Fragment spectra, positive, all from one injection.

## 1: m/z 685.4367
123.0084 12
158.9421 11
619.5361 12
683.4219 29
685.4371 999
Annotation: Ion formula C42H63NaO4P+; adduct and structure open. This ion alone may not settle the call. tR 494 s.

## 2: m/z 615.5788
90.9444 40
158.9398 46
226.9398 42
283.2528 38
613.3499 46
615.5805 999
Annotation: Likely inorganic or metal-containing ion. tR 541 s.

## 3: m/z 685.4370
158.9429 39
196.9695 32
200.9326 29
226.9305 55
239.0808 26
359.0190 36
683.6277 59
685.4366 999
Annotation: Ion formula C42H63NaO4P+; adduct and structure open. This ion alone may not settle the call. tR 534 s.

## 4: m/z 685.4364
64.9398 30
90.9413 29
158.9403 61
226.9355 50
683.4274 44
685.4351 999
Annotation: Tentative composition C42H63NaO4P+. This ion alone may not settle the call. tR 538 s.

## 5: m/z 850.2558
149.0205 70
150.0233 44
167.0357 71
223.0458 340 C7H11O8+
224.0501 55
225.0258 120 C9H7NO6+•
239.0777 67
266.9878 67
281.0358 118 C5H13O13+
282.0380 40
284.9976 290
286.9970 47
297.0712 67
298.0671 42
299.0493 489
300.0507 107
301.0534 74
341.0096 125
342.0093 65 C12H8NO11+
355.0619 999
356.0630 425
357.0596 240 C18H13O8+
358.0616 75
359.0218 564
360.0203 146 C12H10NO12+
361.0195 75 C16H9O10+
371.0933 431
372.0929 148 C15H18NO10+
373.0841 76
415.0268 51
429.0829 308 C21H17O10+
430.0847 72
431.0814 52 C17H19O13+
445.1133 129 C22H21O10+
446.1217 50
447.1091 46
Annotation: Tentative composition C42H44NO18+. This ion alone may not settle the call. tR 460 s.

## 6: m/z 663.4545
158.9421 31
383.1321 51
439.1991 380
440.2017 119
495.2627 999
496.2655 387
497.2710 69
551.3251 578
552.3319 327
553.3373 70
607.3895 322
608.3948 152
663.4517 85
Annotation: Ion formula C42H64O4P+; adduct and structure open. This scan alone may not settle the call. tR 498 s.

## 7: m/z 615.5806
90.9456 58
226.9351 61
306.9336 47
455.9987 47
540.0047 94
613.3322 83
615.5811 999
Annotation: Likely inorganic or metal-containing ion. tR 545 s.

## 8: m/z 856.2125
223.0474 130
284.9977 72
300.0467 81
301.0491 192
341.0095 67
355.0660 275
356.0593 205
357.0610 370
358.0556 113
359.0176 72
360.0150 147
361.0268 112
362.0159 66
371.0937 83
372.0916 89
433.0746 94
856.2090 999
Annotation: Tentative composition C42H40NaO18+. What was isolated is the M+1 isotope of that ion. tR 460 s.

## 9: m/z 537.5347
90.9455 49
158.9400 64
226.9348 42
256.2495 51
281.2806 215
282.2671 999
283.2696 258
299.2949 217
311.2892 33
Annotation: Formula candidates: C34H69N2O2+, score 0.09. tR 521 s.

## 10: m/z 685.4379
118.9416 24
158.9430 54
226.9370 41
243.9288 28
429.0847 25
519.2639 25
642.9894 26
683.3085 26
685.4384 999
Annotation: Tentative composition C42H63NaO4P+. This ion alone may not settle the call. tR 535 s.

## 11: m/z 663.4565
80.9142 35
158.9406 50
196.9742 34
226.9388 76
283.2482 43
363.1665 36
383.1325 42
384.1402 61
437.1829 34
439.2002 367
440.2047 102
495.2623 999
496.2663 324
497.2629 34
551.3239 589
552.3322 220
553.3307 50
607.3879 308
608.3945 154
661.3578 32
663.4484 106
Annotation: Ion formula C42H64O4P+; adduct and structure open. This scan alone may not settle the call. tR 496 s.

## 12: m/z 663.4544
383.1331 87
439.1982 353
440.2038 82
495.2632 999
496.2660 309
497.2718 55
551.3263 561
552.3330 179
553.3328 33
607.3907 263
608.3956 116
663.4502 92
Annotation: Ion formula C42H64O4P+; adduct and structure open. This scan alone may not settle the call. tR 501 s.

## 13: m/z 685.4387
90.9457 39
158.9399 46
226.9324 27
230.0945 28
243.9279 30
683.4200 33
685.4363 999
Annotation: Tentative composition C42H63NaO4P+. This ion alone may not settle the call. tR 537 s.

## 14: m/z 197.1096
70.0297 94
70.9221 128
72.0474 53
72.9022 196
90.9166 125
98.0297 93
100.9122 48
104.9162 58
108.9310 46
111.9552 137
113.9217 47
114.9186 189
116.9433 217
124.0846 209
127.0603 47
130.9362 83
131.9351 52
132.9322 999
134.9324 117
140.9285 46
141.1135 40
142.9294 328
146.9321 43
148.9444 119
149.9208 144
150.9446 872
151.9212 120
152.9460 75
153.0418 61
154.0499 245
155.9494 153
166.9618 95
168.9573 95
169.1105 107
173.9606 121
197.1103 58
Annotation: Likely inorganic or metal-containing ion. tR 566 s.

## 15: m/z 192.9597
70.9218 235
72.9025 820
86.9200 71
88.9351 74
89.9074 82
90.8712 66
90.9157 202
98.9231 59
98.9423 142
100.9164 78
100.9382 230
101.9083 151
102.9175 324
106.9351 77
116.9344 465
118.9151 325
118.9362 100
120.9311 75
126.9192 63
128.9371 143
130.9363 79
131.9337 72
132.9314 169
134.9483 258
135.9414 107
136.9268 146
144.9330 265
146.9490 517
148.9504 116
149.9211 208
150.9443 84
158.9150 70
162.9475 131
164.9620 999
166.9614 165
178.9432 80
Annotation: Likely inorganic or metal-containing ion. tR 567 s.

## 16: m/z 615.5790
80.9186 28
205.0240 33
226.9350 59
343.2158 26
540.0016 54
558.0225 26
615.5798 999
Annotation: Likely inorganic or metal-containing ion. This scan alone may not settle the call. tR 541 s.

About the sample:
Source: Roseomonas sp.
MS platform: impact HD
Run details: material: culture extract of skin isolate; extract: SPE HLB, 100% MeOH elution; medium: TSB; setting: human skin isolate
Dataset: Human Skin Microbiome Isolates
Tags: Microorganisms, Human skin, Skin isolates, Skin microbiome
